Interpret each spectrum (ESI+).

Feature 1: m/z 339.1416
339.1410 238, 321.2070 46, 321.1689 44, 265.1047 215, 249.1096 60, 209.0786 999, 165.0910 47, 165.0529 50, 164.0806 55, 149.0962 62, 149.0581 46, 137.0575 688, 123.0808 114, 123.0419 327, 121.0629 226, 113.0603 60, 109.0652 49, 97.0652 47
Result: Ion C15H24NaO7+, likely [M+Na]+ of C15H24O7; structure open. Retention 6.9 min.
Peak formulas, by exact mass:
339.1410 C15H24NaO7+ precursor
265.1047 C12H18NaO5+ loss of C3H6O2
249.1096 C12H18NaO4+ loss of C3H6O3
209.0786 C9H14NaO4+
165.0910 C10H13O2+
165.0529 C7H10NaO3+
149.0962 C10H13O+
149.0581 C7H10NaO2+
137.0575 C6H10NaO2+
123.0808 C8H11O+
123.0419 C5H8NaO2+
121.0629 C6H10NaO+
113.0603 C6H9O2+
109.0652 C7H9O+
97.0652 C6H9O+

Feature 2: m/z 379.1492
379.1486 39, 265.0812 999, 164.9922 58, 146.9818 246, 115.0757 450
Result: Ion C14H29NaO8P+, likely [M+Na]+ of C14H29O8P; structure open. Retention 7.6 min.
Peak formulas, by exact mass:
379.1486 C14H29NaO8P+ precursor
265.0812 C8H19NaO6P+
164.9922 C2H7NaO5P+
146.9818 C2H5NaO4P+
115.0757 C6H11O2+

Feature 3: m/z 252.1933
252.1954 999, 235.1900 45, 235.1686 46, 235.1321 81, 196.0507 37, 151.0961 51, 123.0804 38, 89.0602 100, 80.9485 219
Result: The ion is C13H27NNaO2+. This ion alone may not settle the call. Retention 7.6 min.

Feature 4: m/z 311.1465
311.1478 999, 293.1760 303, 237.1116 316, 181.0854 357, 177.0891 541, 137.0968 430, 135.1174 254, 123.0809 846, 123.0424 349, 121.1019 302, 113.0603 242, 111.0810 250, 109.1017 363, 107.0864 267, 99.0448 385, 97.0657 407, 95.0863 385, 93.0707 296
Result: Ion formula probably C14H24NaO6+. Retention 7.5 min.
Peak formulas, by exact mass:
311.1478 C14H24NaO6+ precursor
177.0891 C9H14NaO2+
137.0968 C9H13O+
135.1174 C10H15+
123.0809 C8H11O+
123.0424 C5H8NaO2+
121.1019 C9H13+
113.0603 C6H9O2+
111.0810 C7H11O+
109.1017 C8H13+
107.0864 C8H11+
99.0448 C5H7O2+
97.0657 C6H9O+
95.0863 C7H11+
93.0707 C7H9+

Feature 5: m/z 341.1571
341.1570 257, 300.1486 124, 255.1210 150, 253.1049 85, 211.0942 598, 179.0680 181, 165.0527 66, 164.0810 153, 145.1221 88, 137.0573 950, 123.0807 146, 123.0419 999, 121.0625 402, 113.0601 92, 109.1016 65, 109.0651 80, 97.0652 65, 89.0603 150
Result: Ion formula probably C15H26NaO7+. Retention 7.4 min.
Peak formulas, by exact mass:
341.1570 C15H26NaO7+ precursor
255.1210 C11H20NaO5+ loss of C4H6O2
253.1049 C11H18NaO5+ loss of C4H8O2
211.0942 C9H16NaO4+
179.0680 C8H12NaO3+
165.0527 C7H10NaO3+
145.1221 C8H17O2+
137.0573 C6H10NaO2+
123.0807 C8H11O+
123.0419 C5H8NaO2+
121.0625 C6H10NaO+
113.0601 C6H9O2+
109.1016 C8H13+
109.0651 C7H9O+
97.0652 C6H9O+
89.0603 C4H9O2+

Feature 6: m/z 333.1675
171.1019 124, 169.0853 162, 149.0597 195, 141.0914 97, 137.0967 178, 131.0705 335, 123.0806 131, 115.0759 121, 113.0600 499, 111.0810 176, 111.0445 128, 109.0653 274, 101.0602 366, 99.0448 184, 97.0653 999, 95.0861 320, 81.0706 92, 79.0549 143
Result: Ion formula probably C17H26NaO5+. This ion alone may not settle the call. Retention 6.9 min.
Peak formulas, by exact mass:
171.1019 C9H15O3+
149.0597 C9H9O2+
141.0914 C8H13O2+
137.0967 C9H13O+
131.0705 C6H11O3+
123.0806 C8H11O+
115.0759 C6H11O2+
113.0600 C6H9O2+
111.0810 C7H11O+
111.0445 C6H7O2+
109.0653 C7H9O+
101.0602 C5H9O2+
99.0448 C5H7O2+
97.0653 C6H9O+
95.0861 C7H11+
81.0706 C6H9+
79.0549 C6H7+

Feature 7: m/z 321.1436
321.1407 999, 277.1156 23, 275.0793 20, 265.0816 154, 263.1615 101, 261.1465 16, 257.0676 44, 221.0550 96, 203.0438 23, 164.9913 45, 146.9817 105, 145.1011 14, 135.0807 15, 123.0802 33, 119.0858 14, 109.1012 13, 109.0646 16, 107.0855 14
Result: Precursor loses C4H8 to 265.0816. By mass alone: 145.1011 C11H13+, 135.0807 C9H11O+, 119.0858 C9H11+, 109.1012 C8H13+, 107.0855 C8H11+. Retention 7.7 min.

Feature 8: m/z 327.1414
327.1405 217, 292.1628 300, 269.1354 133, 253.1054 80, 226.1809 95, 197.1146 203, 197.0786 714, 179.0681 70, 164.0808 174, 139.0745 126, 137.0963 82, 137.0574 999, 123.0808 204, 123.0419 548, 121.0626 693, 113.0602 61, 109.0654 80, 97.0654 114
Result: Ion C14H24NaO7+, likely [M+Na]+ of C14H24O7; structure open. Retention 7.2 min.
Peak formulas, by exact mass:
327.1405 C14H24NaO7+ precursor
253.1054 C11H18NaO5+ loss of C3H6O2
197.1146 C9H18NaO3+
197.0786 C8H14NaO4+
179.0681 C8H12NaO3+
137.0963 C9H13O+
137.0574 C6H10NaO2+
123.0808 C8H11O+
123.0419 C5H8NaO2+
121.0626 C6H10NaO+
113.0602 C6H9O2+
109.0654 C7H9O+
97.0654 C6H9O+

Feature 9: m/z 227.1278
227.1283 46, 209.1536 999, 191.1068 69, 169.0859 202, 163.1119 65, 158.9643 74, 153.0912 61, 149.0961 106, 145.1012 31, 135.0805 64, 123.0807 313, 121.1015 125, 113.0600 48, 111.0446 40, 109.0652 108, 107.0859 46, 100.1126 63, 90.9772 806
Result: Ion C12H19O4+, likely [M+H]+ of C12H18O4; structure open. Some main peaks are unassigned, so the spectrum may be mixed. Retention 7.1 min.

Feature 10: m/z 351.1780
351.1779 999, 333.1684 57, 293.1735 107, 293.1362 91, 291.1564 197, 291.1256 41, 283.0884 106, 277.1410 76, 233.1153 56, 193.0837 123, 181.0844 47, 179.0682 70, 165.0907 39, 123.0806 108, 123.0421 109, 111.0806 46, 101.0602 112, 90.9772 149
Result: Ion formula probably C17H28NaO6+. Retention 6.9 min.
Peak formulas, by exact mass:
351.1779 C17H28NaO6+ precursor
333.1684 C17H26NaO5+ loss of H2O
293.1735 C15H26NaO4+ loss of C2H2O2
293.1362 C14H22NaO5+ loss of C3H6O
277.1410 C14H22NaO4+ loss of C3H6O2
233.1153 C12H18NaO3+
193.0837 C9H14NaO3+
181.0844 C8H14NaO3+
179.0682 C8H12NaO3+
165.0907 C10H13O2+
123.0806 C8H11O+
123.0421 C5H8NaO2+
111.0806 C7H11O+
101.0602 C5H9O2+

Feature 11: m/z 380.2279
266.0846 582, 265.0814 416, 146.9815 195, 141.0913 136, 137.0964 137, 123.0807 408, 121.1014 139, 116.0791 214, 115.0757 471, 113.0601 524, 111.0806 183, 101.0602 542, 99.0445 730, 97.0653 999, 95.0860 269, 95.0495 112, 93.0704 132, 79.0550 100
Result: Ion C17H34NO8+, likely [M+NH4]+ of C17H30O8; structure open. Retention 7.6 min.
Peak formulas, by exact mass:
141.0913 C8H13O2+
137.0964 C9H13O+
123.0807 C8H11O+
121.1014 C9H13+
115.0757 C6H11O2+
113.0601 C6H9O2+
111.0806 C7H11O+
101.0602 C5H9O2+
99.0445 C5H7O2+
97.0653 C6H9O+
95.0860 C7H11+
95.0495 C6H7O+
93.0704 C7H9+
79.0550 C6H7+

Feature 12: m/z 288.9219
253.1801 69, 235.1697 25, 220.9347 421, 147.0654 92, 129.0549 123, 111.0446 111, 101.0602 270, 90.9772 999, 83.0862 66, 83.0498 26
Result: By mass alone: 83.0862 C6H11+. Retention 8.0 min.

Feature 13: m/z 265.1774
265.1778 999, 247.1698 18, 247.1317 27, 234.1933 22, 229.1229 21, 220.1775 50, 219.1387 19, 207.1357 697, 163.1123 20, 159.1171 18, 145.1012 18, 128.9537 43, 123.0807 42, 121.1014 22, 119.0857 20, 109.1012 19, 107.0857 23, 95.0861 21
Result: Ion formula probably C14H26NaO3+. Retention 7.3 min.
Peak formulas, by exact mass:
265.1778 C14H26NaO3+ precursor
207.1357 C11H20NaO2+ loss of C3H6O
123.0807 C8H11O+

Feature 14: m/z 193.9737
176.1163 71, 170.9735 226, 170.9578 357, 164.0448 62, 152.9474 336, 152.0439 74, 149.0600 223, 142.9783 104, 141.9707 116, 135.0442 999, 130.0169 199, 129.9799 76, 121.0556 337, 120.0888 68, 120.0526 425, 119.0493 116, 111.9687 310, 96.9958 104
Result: No annotation. Retention 7.8 min.

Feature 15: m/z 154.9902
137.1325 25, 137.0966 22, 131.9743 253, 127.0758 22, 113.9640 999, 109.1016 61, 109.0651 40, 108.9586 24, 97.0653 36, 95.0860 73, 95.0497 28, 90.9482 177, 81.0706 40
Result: Probably not a sample metabolite as such: iron adduct ion, FeC4H7N2O+. Retention 7.8 min.

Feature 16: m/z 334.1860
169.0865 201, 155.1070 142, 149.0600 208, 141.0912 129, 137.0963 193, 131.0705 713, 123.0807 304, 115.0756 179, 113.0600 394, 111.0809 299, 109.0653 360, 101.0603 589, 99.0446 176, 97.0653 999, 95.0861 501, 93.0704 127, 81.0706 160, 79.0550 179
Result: Ion C15H28NO7+, likely [M+NH4]+ of C15H24O7; structure open. Retention 7.0 min.
Structure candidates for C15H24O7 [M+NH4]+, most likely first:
CC1(C)OCC(C2OC(C)(C)OC2C2OC(C)(C)OC2=O)O1: 11%
something else: 89%
Peak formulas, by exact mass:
169.0865 C9H13O3+
155.1070 C9H15O2+
149.0600 C9H9O2+
141.0912 C8H13O2+
137.0963 C9H13O+
131.0705 C6H11O3+
123.0807 C8H11O+
115.0756 C6H11O2+
113.0600 C6H9O2+
111.0809 C7H11O+
109.0653 C7H9O+
101.0603 C5H9O2+
99.0446 C5H7O2+
97.0653 C6H9O+
95.0861 C7H11+
93.0704 C7H9+
81.0706 C6H9+
79.0550 C6H7+

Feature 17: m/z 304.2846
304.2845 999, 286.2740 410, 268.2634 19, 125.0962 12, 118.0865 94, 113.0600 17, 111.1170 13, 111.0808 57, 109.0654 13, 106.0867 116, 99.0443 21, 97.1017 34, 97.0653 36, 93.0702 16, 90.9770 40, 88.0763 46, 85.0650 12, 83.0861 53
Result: The ion is C17H38NO3+. Retention 7.0 min.

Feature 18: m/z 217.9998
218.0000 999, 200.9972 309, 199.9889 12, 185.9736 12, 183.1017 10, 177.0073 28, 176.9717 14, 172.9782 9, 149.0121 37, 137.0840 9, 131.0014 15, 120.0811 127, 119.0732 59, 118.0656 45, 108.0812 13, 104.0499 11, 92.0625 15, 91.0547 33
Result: Ion formula probably C8H11BrNO+. What was isolated is the M+2 isotope of that ion. Retention 8.0 min.

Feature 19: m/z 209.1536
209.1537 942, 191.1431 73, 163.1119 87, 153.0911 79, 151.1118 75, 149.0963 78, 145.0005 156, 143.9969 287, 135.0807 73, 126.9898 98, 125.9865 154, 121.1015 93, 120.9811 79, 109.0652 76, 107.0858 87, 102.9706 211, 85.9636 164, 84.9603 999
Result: The ion is C13H21O2+. This scan alone may not settle the call. Some main peaks are unassigned, so the spectrum may be mixed. Retention 7.1 min.

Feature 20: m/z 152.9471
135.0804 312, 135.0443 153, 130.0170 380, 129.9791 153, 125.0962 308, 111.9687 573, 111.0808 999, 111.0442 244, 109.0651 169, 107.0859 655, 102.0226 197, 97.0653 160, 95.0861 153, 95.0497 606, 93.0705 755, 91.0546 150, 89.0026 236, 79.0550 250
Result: No annotation. Retention 7.0 min.

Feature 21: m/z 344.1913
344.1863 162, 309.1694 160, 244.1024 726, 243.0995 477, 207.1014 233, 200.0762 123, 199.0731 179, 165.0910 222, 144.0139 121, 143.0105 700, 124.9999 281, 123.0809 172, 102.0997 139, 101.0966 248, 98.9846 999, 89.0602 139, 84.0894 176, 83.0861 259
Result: Ion formula probably C14H32O7P+. What was isolated is the M+1 isotope of that ion. Retention 8.1 min.

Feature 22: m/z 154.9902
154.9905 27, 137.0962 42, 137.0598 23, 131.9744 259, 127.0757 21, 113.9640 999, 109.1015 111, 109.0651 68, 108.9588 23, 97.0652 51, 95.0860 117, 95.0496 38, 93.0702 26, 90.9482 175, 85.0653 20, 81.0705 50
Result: Probably not a sample metabolite as such: iron adduct ion, FeC4H7N2O+. Retention 7.1 min.

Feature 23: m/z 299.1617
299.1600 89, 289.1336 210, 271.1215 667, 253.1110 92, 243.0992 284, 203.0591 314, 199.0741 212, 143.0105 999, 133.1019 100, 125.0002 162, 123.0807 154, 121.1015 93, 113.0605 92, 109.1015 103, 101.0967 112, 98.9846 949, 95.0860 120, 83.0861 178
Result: Tentatively Bis(2-butoxyethyl) hydrogen phosphate, CCCCOCCOP(=O)(O)OCCOCCCC or a related isomer (C12H27O6P, [M+H]+). Retention 7.8 min.
Structure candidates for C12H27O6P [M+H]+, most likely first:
Bis(2-butoxyethyl) hydrogen phosphate, CCCCOCCOP(=O)(O)OCCOCCCC: 14%
something else: 86%
Peak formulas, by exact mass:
299.1600 C12H28O6P+ precursor
243.0992 C8H20O6P+ loss of C4H8
199.0741 C6H16O5P+
143.0105 C2H8O5P+
133.1019 C10H13+
125.0002 C2H6O4P+
123.0807 C8H11O+
121.1015 C9H13+
113.0605 C6H9O2+
109.1015 C8H13+
101.0967 C6H13O+
98.9846 H4O4P+
95.0860 C7H11+
83.0861 C6H11+

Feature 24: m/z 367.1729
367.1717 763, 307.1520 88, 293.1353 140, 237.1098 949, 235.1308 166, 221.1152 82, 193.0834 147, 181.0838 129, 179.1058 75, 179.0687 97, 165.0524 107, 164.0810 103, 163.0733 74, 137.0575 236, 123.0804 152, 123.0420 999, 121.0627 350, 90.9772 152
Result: Formula candidates: C17H28NaO7+, score 0.25. Precursor loses C5H8O4 to 235.1308. By mass alone: 123.0804 C8H11O+. Retention 7.2 min.

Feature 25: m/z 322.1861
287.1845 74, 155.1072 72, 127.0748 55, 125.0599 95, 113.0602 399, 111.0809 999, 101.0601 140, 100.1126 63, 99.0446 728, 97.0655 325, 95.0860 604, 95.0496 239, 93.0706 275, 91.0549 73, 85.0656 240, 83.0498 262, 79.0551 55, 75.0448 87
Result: Ion C14H28NO7+, likely [M+NH4]+ of C14H24O7; structure open. Retention 7.3 min.
Peak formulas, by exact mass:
155.1072 C9H15O2+
125.0599 C7H9O2+
113.0602 C6H9O2+
111.0809 C7H11O+
101.0601 C5H9O2+
99.0446 C5H7O2+
97.0655 C6H9O+
95.0860 C7H11+
95.0496 C6H7O+
93.0706 C7H9+
91.0549 C7H7+
85.0656 C5H9O+
83.0498 C5H7O+
79.0551 C6H7+
75.0448 C3H7O2+

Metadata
Acquired on: Q Exactive
Run type: blank
Method: positive mode
Data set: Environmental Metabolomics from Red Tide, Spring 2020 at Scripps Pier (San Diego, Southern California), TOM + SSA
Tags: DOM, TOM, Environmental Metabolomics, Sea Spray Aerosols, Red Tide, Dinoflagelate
